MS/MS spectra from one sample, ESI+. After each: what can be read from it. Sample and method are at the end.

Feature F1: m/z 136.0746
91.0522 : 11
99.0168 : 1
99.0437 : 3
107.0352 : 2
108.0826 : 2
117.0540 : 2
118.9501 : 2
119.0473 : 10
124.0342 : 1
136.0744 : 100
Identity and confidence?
The ion is C8H10NO+. May be an in-source fragment. Observed at 0.4 min.

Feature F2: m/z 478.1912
119.0468 : 5
123.0423 : 6 [C7H7O2+]
135.0660 : 5
136.0748 : 32 [C8H10NO+]
147.0464 : 3
165.0522 : 21 [C9H9O3+]
166.0543 : 5
176.0906 : 3
182.0803 : 100 [C9H12NO3+]
183.0845 : 10
184.0833 : 5
242.0730 : 3
289.0765 : 4
289.1523 : 3
305.1175 : 10
371.0946 : 4
476.2121 : 8
What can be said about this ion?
Tentative composition C20H32NO12+. Confidence 0.74. Observed at 0.5 min.

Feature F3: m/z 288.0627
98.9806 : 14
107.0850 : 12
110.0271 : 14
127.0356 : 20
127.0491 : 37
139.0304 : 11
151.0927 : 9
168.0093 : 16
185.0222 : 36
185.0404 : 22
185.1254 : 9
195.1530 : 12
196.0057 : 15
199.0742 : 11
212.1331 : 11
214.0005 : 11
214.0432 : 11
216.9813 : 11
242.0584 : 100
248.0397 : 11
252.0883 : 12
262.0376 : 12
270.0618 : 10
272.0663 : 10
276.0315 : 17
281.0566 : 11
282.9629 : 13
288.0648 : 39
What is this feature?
Mass differences fit CH2O2 to 242.0584. Tentative formulas, best first: C10H14N3O5S+ (58% of fragment height). Top candidate: [M+H]+ of C10H13N3O5S. Under C10H14N3O5S+: main product ions: 242.0584 C9H12N3O3S+, 214.0432 C7H8N3O5+, 196.0057 C8H6NO3S+, 185.0222 C3H9N2O5S+, 168.0093 C7H6NO2S+, 139.0304 C6H7N2S+, 127.0491 C5H7N2O2+, 110.0271 C2H8NO2S+, 107.0850 C8H11+. Observed at 0.5 min.

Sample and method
Source: Citrus sinensis
Mass spectrometer: maXis 4G
Study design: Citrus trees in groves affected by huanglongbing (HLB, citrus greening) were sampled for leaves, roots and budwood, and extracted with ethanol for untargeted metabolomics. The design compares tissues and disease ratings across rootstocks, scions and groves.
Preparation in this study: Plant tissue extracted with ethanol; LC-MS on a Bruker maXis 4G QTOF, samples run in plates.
Sample: strain: Temple; genotype: rootstock: Cleopatra Mandarin; material: Roots; hlb disease rating: 3.5
Dataset: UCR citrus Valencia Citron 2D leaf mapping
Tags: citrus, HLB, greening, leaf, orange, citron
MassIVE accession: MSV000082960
